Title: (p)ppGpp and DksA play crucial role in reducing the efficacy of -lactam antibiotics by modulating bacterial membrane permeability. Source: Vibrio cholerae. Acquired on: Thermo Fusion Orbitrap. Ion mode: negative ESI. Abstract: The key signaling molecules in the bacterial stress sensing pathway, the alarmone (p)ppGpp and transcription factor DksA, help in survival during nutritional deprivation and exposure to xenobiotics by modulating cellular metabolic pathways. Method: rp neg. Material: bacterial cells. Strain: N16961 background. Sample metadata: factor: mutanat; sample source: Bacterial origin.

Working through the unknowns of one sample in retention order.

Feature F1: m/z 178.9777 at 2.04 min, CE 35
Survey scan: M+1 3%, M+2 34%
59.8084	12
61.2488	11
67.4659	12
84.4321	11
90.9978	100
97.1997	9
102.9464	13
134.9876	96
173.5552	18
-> Reads as inorganic or metal-containing ion. A better scan would help confirm this.

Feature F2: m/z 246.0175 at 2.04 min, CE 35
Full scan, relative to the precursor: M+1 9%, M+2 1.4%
61.9880	10
78.9587	99	O3P- metaphosphate
96.9693	100	H2O4P- dihydrogen phosphate
-> Likely Pyridoxal 5'-phosphate, Cc1ncc(COP(=O)(O)O)c(C=O)c1O (C8H10NO6P, [M-H]-).
Ranked candidates for C8H10NO6P [M-H]-: Pyridoxal 5'-phosphate, Cc1ncc(COP(=O)(O)O)c(C=O)c1O (78%) | 2-(4-nitrophenyl)ethyl dihydrogen phosphate, O=[N+]([O-])c1ccc(CCOP(=O)(O)O)cc1 (7%) | something else (15%)

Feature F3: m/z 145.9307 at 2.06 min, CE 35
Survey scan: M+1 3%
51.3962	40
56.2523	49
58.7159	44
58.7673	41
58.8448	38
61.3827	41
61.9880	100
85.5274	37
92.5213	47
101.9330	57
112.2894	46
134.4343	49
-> Reads as inorganic or metal-containing ion. A better scan would help confirm this.
